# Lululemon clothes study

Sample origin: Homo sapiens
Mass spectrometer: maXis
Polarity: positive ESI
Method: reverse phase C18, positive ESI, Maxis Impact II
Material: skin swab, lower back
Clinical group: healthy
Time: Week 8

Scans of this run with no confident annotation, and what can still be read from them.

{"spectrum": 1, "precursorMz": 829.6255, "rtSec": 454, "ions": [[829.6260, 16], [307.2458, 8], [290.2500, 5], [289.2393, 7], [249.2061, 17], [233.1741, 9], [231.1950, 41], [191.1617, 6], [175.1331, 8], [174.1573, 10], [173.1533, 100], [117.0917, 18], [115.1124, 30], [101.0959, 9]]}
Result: Likely formula C43H88O14 ([M+H]+, ion C43H89O14+). Class: Organooxygen compounds. A better scan would help confirm this. Estimated probability 0.83.
Fragment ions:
- 101.0959 C6H13O+
- 115.1124 C7H15O+
- 117.0917 C6H13O2+
- 173.1533 C10H21O2+
- 175.1331 C9H19O3+
- 231.1950 C13H27O3+
- 233.1741 C12H25O4+
- 249.2061 C13H29O4+
- 289.2393 C16H33O4+
- 829.6260 C43H89O14+ (precursor)
Structure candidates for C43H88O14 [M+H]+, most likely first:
- CCCCOC(C)COC(C)COC(C)COC(C)COC(C)COC(C)COC(C)COC(C)COC(C)COC(C)COC(C)COC(C)COC(C)CO, p=15%
- CCCCOCC(C)OCC(C)OCC(C)OCC(C)OCC(C)OCC(C)OCC(C)OCC(C)OCC(C)OCC(C)OCC(C)OCC(C)OCC(C)O (in silico), p=6%
- CCCCOCCCOCCCOCCCOCCCOCCCOCCCOCCCOCCCOCCCOCCCOCCCOCCCOCCCO, p=4%
- not listed, p=75%

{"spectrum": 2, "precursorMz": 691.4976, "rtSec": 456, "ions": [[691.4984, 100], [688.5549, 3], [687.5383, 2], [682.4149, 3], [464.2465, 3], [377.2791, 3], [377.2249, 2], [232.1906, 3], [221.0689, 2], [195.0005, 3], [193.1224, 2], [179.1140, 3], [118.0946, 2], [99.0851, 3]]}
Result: Tentative composition C35H72NaO11+. Another ion of the same compound would help confirm this.

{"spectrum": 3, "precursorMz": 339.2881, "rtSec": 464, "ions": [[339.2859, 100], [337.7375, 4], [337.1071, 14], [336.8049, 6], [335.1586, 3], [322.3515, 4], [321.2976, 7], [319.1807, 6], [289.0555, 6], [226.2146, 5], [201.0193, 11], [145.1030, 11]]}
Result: Composition C19H40NaO3+; not identified further. Another ion of the same compound would help confirm this.

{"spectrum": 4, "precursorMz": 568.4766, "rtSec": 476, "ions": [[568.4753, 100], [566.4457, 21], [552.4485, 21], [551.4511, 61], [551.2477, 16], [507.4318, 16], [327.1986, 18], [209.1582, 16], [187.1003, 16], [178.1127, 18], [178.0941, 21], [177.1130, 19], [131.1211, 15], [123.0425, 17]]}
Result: Precursor loses NH3 to 551.4511.

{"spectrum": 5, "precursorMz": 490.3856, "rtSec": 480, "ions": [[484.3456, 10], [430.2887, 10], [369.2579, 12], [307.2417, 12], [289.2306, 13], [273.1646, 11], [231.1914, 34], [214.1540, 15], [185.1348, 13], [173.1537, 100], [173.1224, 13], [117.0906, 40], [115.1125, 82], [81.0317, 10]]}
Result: No annotation.

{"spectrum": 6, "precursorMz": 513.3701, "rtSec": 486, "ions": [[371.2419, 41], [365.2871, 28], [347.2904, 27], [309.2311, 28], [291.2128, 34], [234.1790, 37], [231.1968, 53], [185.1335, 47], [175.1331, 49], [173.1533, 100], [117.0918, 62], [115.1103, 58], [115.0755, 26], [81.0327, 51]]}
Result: No annotation.

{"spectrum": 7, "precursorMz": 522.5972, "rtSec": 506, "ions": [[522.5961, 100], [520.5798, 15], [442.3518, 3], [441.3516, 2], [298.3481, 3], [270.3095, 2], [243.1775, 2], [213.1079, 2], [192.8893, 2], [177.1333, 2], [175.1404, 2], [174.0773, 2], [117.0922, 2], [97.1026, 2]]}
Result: Tentative composition C36H76N+.

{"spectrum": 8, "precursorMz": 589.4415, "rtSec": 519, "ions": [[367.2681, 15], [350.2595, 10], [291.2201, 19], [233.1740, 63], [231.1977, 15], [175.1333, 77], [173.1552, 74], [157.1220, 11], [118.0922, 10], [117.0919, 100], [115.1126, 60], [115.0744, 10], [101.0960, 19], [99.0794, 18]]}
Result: Ranked ion formulas (unconfirmed): C31H61N2O8+ (score 0.09, explains 84%).

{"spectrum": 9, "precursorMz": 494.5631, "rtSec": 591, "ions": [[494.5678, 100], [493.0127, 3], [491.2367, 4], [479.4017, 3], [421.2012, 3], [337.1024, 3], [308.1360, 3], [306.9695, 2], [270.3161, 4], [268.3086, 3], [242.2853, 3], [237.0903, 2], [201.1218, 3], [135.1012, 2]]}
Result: Tentative composition C34H72N+. A better scan would help confirm this.
